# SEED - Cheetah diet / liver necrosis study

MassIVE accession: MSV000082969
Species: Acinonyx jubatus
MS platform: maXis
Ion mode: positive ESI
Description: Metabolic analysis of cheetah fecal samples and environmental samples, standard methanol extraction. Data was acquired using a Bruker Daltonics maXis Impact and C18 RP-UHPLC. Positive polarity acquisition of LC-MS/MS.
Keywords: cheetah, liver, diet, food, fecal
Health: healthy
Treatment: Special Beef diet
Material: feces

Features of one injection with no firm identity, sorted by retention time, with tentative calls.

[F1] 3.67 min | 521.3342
120.0811;100 (C8H10N+) / 199.1811;71 (C11H23N2O+) / 217.0975;54 (C12H13N2O2+) / 86.0964;51 (C5H12N+) / 262.1191;47 (C13H16N3O3+) / 245.0939;25 / 227.1742;20 / 300.1348;17 (C18H20O4+•) / 104.0526;16 / 263.1406;16 / 234.1236;14 (C12H16N3O2+) / 175.0846;13 / 170.0907;12 / 295.1632;12
ID: C27H45N4O6+; most likely C27H44N4O6 as [M+H]+. No structure assigned. This scan alone may not settle the call. Confidence 0.92.

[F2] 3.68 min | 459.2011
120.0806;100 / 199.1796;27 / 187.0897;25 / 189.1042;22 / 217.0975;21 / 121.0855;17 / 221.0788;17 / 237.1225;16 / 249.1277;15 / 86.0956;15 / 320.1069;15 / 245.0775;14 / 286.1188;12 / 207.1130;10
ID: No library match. No formula scored well. Fragments with one fitting formula: 120.0806 C8H10N+. Often a marker: 120.0806 (phenylalanine immonium); isomers are possible.

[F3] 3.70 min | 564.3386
282.1816;100 (C14H24N3O3+) / 183.1137;79 (C9H15N2O2+) / 201.1236;63 (C9H17N2O3+) / 173.1277;49 / 300.1927;37 (C14H26N3O4+) / 171.1496;29 (C9H19N2O+) / 265.1546;27 (C14H21N2O3+) / 199.1453;18 (C10H19N2O2+) / 283.1836;17 / 72.0813;15 (C4H10N+) / 399.2573;12 / 184.1157;12 / 301.1990;10 / 166.0851;10 (C7H10N4O+•)
ID: Ion formula probably C28H46N5O7+. Another ion of the same compound would help confirm this. Confidence 0.57.

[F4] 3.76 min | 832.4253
538.2867;100 (C25H40N5O8+) / 539.2924;32 / 324.1567;31 / 173.0910;11 / 832.4219;9 (C43H58N7O10+ (precursor)) / 540.2894;8 / 215.1420;8 / 295.1449;8 (C18H19N2O2+) / 267.1472;7 / 570.2365;6 (C31H32N5O6+) / 189.0904;6 (C12H13O2+) / 360.1560;6 / 618.2770;6 (C29H40N5O10+) / 545.2438;5
ID: C43H58N7O10+; most likely C43H57N7O10 as [M+H]+. No structure assigned. Confidence 0.90.
Chance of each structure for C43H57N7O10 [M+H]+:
18% CC(C)C(NC(=O)C1CCCN1C(=O)C(CCC(=O)O)NC(=O)C1CCCN1C(=O)C1CCCN1C(=O)C(Cc1ccccc1)NC(=O)C(N)Cc1ccccc1)C(=O)O (in silico)
82% not listed

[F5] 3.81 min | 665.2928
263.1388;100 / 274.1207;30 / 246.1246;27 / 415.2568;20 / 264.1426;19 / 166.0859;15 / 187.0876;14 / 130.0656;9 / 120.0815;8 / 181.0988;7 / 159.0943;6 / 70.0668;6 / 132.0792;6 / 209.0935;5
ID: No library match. No formula scored well. Fragments with one fitting formula: 130.0656 C9H8N+, 120.0815 C8H10N+.

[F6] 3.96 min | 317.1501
148.0762;100 (C9H10NO+) / 194.0816;65 (C10H12NO3+) / 166.0865;46 (C9H12NO2+) / 176.0713;33 (C10H10NO2+) / 134.0594;24 (C8H8NO+) / 135.0660;16 (C5H11O4+) / 149.0612;12 / 136.0740;11 / 149.0813;8 / 106.0641;7 / 195.0831;7 / 257.1283;5 (C15H17N2O2+ (C2H4O2 lost)) / 120.0819;5 (C8H10N+) / 105.0337;4
ID: C17H21N2O4+; most likely C17H20N2O4 as [M+H]+. No structure assigned. Confidence 0.86.
Chance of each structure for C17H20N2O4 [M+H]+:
13% Cc1c(C=O)[nH]c(Cc2[nH]c(C=O)c(C)c2CCC(=O)O)c1C (in silico)
3% Cc1c(C=O)[nH]c(Cc2[nH]c(C=O)c(CCC(=O)O)c2C)c1C (in silico)
84% not listed

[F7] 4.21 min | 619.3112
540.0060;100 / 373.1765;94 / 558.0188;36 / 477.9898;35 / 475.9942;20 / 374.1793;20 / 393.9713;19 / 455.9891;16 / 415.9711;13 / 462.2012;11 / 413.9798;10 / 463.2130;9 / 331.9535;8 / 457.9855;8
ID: C34H43N4O7+; most likely C34H42N4O7 as [M+H]+. No structure assigned. Some main peaks are unassigned, so the spectrum may be mixed.

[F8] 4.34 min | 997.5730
771.4039;100 (C37H55N8O10+) / 997.5715;52 (C49H77N10O12+ (precursor)) / 284.1396;46 (C16H18N3O2+) / 772.4047;43 / 383.2083;36 / 511.2675;20 / 640.3137;16 (C35H46NO10+) / 256.1440;12 (C15H18N3O+) / 389.2042;12 / 384.2109;12 / 609.3737;11 / 228.1354;10 (C10H18N3O3+) / 773.4122;10 / 285.1439;9
ID: Ion formula probably C49H77N10O12+. Confidence 0.69.

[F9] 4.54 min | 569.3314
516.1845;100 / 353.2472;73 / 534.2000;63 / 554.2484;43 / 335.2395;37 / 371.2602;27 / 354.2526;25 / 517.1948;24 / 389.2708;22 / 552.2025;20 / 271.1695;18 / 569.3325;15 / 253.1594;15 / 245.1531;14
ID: C30H49O10+; most likely C30H48O10 as [M+H]+. No structure assigned. Some main peaks are unassigned, so the spectrum may be mixed.

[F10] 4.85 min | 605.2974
166.0863;100 (C9H12NO2+) / 148.0756;29 (C9H10NO+) / 289.1536;11 / 291.1698;11 (C16H23N2O3+) / 273.1597;9 (C16H21N2O2+) / 271.1433;9 (C16H19N2O2+) / 167.0895;8 / 357.1475;7 / 149.0798;6 / 482.2309;5 / 180.1024;3
ID: C33H41N4O7+; most likely C33H40N4O7 as [M+H]+. No structure assigned. Class: Tetrapyrroles and derivatives. Confidence 0.86.

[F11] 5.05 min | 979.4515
979.4515;100 (C47H72NaO20+ (precursor)) / 361.0386;88 (C11H14NaO12+) / 641.4026;15 (C36H58NaO8+) / 977.4366;14 / 362.0423;10 / 203.0160;10 (C5H8NaO7+) / 439.3590;7 (C30H47O2+) / 440.3600;6 / 642.4058;6 / 191.1794;5 (C14H23+) / 379.0513;4 / 203.1820;3 / 205.1962;3 / 241.0330;3
ID: [M+Na]+ of C47H72O20; probably Betavulgaroside III, CC1(C)CCC2(C(=O)OC3OC(CO)C(O)C(O)C3O)CCC3(C)C(=CCC4C5(C)CCC(OC6OC(C(=O)O)C(O)C(OC(OCC(=O)O)C(O)C(=O)O)C6O)C(C)(C)C5CCC43C)C2C1 or a near isomer. Class: Prenol lipids. Confidence 0.76.
Chance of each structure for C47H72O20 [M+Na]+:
76% Betavulgaroside III, CC1(C)CCC2(C(=O)OC3OC(CO)C(O)C(O)C3O)CCC3(C)C(=CCC4C5(C)CCC(OC6OC(C(=O)O)C(O)C(OC(OCC(=O)O)C(O)C(=O)O)C6O)C(C)(C)C5CCC43C)C2C1
24% not listed

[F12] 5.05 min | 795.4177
439.3576;100 (C30H47O2+) / 191.1796;94 (C14H23+) / 203.1795;69 (C15H23+) / 440.3613;34 / 141.0188;34 (C6H5O4+) / 159.0288;34 (C6H7O5+) / 249.1857;32 (C16H25O2+) / 205.1946;21 (C15H25+) / 263.0403;18 (C9H11O9+) / 393.3528;17 (C29H45+) / 192.1837;15 / 189.1642;13 (C14H21+) / 247.1694;12 (C16H23O2+) / 245.0300;11 (C9H9O8+)
ID: [M+H]+ of C41H62O15; a weak lead is Betavulgaroside IV, CC1(C)CCC2(C(=O)O)CCC3(C)C(=CCC4C5(C)CCC(OC6OC(C(=O)O)C(O)C(OC(OCC(=O)O)C(O)C(=O)O)C6O)C(C)(C)C5CCC43C)C2C1 or something close to it. Confidence 0.69.
Chance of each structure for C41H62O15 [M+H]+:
69% Betavulgaroside IV, CC1(C)CCC2(C(=O)O)CCC3(C)C(=CCC4C5(C)CCC(OC6OC(C(=O)O)C(O)C(OC(OCC(=O)O)C(O)C(=O)O)C6O)C(C)(C)C5CCC43C)C2C1
31% not listed

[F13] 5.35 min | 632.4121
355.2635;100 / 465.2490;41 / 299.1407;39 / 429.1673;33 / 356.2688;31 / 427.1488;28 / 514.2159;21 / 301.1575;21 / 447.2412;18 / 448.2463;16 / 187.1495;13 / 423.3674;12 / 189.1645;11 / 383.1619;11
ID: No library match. No formula scored well.

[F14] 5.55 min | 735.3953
409.3472;100 (C29H45O+) / 437.3416;99 (C30H45O2+) / 203.1798;97 (C15H23+) / 189.1635;55 (C14H21+) / 455.3520;42 (C30H47O3+) / 149.1322;42 (C11H17+) / 141.0184;42 (C6H5O4+) / 201.1647;40 (C15H21+) / 410.3502;34 / 438.3451;34 / 171.0288;31 (C7H7O5+) / 245.0299;30 (C9H9O8+) / 163.1485;28 (C12H19+) / 177.1640;28 (C13H21+)
ID: C39H59O13+; most likely C39H58O13 as [M+H]+. No structure assigned. Class: Prenol lipids. Confidence 0.77.

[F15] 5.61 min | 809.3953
203.1798;100 (C15H23+) / 437.3420;83 (C30H45O2+) / 409.3458;78 (C29H45O+) / 201.1639;51 (C15H21+) / 189.1635;49 (C14H21+) / 149.1325;39 (C11H17+) / 455.3528;36 (C30H47O3+) / 391.3371;35 (C29H43+) / 438.3438;35 / 187.1492;26 (C14H19+) / 410.3496;25 / 175.1485;22 (C13H19+) / 159.0292;21 (C6H7O5+) / 177.1643;20 (C13H21+)
ID: Ion formula probably C41H61O16+. Confidence 0.69.
Chance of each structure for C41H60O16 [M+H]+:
13% CC1(C)CCC2(C(=O)O)CCC3(C)C(=CCC4C5(C)CCC(OC6OC(C(=O)O)C7OC(O)(C(=O)O)C(OCC(=O)O)OC7C6O)C(C)(CO)C5CCC43C)C2C1 (in silico)
87% not listed

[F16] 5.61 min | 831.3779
831.3768;100 (C41H60NaO16+ (precursor)) / 361.0374;17 (C11H14NaO12+) / 359.0218;15 (C11H12NaO12+) / 377.0331;14 (C11H14NaO13+) / 711.3726;4 / 203.0162;4 (C5H8NaO7+) / 315.0345;4 (C12H11O10+) / 201.0009;3 (C5H6NaO7+) / 495.3524;3 (C25H51O9+) / 712.3819;3 / 378.0349;3 / 360.0256;3 / 769.3718;2 / 331.0281;2 (C10H12NaO11+)
ID: C41H60NaO16+; most likely C41H60O16 as [M+Na]+. No structure assigned. Confidence 0.86.

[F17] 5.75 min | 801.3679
361.0386;100 (C11H14NaO12+) / 801.3675;68 (C40H58NaO15+ (precursor)) / 203.0164;27 (C5H8NaO7+) / 362.0399;11 / 241.0303;7 / 379.0479;4 (C11H16NaO13+) / 799.3495;4 / 199.0208;4 / 639.3500;3 / 681.3616;3
ID: C40H58NaO15+; most likely C40H58O15 as [M+Na]+. No structure assigned. Confidence 0.86.
Chance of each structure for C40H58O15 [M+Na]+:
16% C=C1CCC2(C(=O)O)CCC3(C)C(=CCC4C5(C)CCC(OC6OC(C(=O)O)C(O)C(OC(OCC(=O)O)C(O)C(=O)O)C6O)C(C)(C)C5CCC43C)C2C1 (in silico)
3% CC12CCC3(C(=O)O)C(C1)C1=CCC4C5(C)CCC(OC6OC(C(=O)O)C(O)C(OC(OCC(=O)O)C(O)C(=O)O)C6O)C(C)(C)C5CCC4(C)C1(C)CC23 (in silico)
81% not listed

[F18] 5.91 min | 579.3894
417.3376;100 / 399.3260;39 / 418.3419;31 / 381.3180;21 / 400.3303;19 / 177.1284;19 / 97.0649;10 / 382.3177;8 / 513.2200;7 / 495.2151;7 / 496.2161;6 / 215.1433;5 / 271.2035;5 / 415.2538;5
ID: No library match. No formula scored well. Precursor loses C6H10O5 to 417.3376, C6H12O6 to 399.3260. Fragments with one fitting formula: 97.0649 C6H9O+.

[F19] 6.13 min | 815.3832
815.3828;100 (C41H60NaO15+ (precursor)) / 377.0334;28 (C11H14NaO13+) / 359.0226;14 (C11H12NaO12+) / 361.0388;11 (C11H14NaO12+) / 315.0319;8 (C10H12NaO10+) / 378.0370;5 / 695.3772;4 / 203.1798;4 (C15H23+) / 439.3589;3 (C30H47O2+) / 257.0281;3 (C8H10NaO8+) / 205.1939;3 / 411.0086;3 / 360.0280;3 / 191.1805;2 (C14H23+)
ID: [M+Na]+ of C41H60O15; a weak lead is Betavulgaroside II, CC1(C)CCC2(C(=O)O)CCC3(C)C(=CCC4C5(C)CCC(OC6OC(C(=O)O)C7OC(O)(C(=O)O)C(OCC(=O)O)OC7C6O)C(C)(C)C5CCC43C)C2C1 or something close to it. Confidence 0.54.
Chance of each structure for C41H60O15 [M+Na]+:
54% Betavulgaroside II, CC1(C)CCC2(C(=O)O)CCC3(C)C(=CCC4C5(C)CCC(OC6OC(C(=O)O)C7OC(O)(C(=O)O)C(OCC(=O)O)OC7C6O)C(C)(C)C5CCC43C)C2C1
46% not listed

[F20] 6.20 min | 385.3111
85.0290;100 (C4H5O2+) / 147.1168;16 (C11H15+) / 159.1185;12 / 145.1000;12 / 119.0857;10 (C9H11+) / 95.0858;9 (C7H11+) / 169.0995;9 / 144.1005;9 / 171.1147;9 / 157.1005;8 (C12H13+) / 161.1336;8 (C12H17+) / 81.0710;8 / 107.0833;8 / 327.2552;7
ID: Ion formula probably C26H41O2+. Confidence 0.66.

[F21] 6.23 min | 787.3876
331.0277;100 (C10H12NaO11+) / 787.3862;70 (C40H60NaO14+ (precursor)) / 173.0070;29 / 273.0203;11 / 332.0316;6 / 174.0108;5 / 349.0336;5 / 655.3857;5 (C38H55O9+)
ID: Ion formula probably C40H60NaO14+. Class: Prenol lipids. Confidence 0.76.
Chance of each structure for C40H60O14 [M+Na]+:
18% Spinacoside D, CC1(C)CCC2(C(=O)O)CCC3(C)C(=CCC4C5(C)CCC(OC6OC(C(=O)O)C(O)C(OC(OCC(=O)O)C(=O)O)C6O)C(C)(C)C5CCC43C)C2C1
82% not listed

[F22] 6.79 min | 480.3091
308.2950;100 (C20H38NO+) / 309.2980;25 / 165.0896;15 / 231.1389;8 (C15H19O2+) / 351.1798;7 / 104.1066;7 (C5H14NO+) / 205.1228;5 (C13H17O2+)
ID: [M+H]+ of C23H46NO7P; a weak lead is GP-NAE 18:1, CCCCCCCCC=CCCCCCCCC(=O)NCCOP(=O)(O)OCC(O)CO or something close to it. Class: Glycerophospholipids. Confidence 0.58.
Chance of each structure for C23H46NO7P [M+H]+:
58% GP-NAE 18:1, CCCCCCCCC=CCCCCCCCC(=O)NCCOP(=O)(O)OCC(O)CO
42% not listed

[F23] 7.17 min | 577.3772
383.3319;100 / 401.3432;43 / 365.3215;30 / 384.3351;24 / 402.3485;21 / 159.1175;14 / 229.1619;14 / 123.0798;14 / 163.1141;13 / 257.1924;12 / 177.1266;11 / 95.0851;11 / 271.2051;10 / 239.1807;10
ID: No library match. No formula scored well. Fragments with one fitting formula: 159.1175 C12H15+, 95.0851 C7H11+.
